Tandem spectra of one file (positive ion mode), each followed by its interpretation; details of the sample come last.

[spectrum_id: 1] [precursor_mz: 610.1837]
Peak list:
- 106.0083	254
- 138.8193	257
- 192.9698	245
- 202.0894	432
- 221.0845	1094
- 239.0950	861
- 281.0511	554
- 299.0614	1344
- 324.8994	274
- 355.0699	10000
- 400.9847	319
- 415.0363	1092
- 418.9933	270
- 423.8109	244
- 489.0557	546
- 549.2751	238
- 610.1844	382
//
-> Reads as siloxane background ion. tR 13.2 min. CE 23.

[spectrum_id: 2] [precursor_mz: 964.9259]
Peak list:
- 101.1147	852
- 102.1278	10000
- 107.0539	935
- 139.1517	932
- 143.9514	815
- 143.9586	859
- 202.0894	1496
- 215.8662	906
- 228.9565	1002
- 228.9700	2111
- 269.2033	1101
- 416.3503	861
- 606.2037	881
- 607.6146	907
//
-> Tentative composition C61H122NO6+. tR 13.2 min. CE 23.

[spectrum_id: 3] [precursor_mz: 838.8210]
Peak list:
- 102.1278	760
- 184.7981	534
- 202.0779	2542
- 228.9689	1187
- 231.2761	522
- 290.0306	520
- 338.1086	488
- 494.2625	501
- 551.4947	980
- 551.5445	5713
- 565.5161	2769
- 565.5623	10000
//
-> Tentative composition C53H108NO5+. tR 13.1 min. CE 23.

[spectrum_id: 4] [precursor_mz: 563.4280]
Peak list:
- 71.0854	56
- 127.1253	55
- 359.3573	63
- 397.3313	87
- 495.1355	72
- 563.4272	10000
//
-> The ion is C32H60NaO6+. Another ion of the same compound would help confirm this. tR 13.1 min. CE 23.

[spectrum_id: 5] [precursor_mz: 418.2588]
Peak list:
- 59.0452	1813
- 202.0776	10000 C16H10+•
- 240.8163	1539
- 256.1484	1503
- 293.2509	1943
//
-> Tentative composition C24H36NO5+. Another ion of the same compound would help confirm this. tR 13.2 min. CE 23.

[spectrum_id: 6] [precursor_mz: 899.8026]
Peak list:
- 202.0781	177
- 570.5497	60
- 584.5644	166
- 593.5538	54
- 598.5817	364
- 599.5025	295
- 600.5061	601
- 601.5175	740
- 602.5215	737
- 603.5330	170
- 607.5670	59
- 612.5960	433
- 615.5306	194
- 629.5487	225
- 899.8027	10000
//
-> The ion is C56H108NaO6+. Another ion of the same compound would help confirm this. tR 13.2 min. CE 23.

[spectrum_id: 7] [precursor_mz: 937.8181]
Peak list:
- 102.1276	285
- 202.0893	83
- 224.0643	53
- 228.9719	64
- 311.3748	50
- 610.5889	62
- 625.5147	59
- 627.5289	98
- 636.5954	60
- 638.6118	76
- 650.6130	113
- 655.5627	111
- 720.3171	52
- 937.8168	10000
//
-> The ion is C59H110NaO6+. Another ion of the same compound would help confirm this. tR 13.1 min. CE 23.

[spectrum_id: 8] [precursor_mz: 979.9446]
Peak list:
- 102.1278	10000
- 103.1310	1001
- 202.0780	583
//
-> Tentative composition C62H124NO6+. The selected precursor is its M+1 isotope peak. tR 13.1 min. CE 23.

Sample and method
Species: Homo sapiens
Acquired on: Thermo Orbitrap Exploris 240
Preparation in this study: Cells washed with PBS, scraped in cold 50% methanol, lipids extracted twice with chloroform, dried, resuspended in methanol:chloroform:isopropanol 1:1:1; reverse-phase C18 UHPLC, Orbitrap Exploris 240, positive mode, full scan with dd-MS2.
Treatment: mock infection
Strain: HFF-hTERT fibroblasts
Time: 24 hours post infection
Material: cultured fibroblast cells
Dataset: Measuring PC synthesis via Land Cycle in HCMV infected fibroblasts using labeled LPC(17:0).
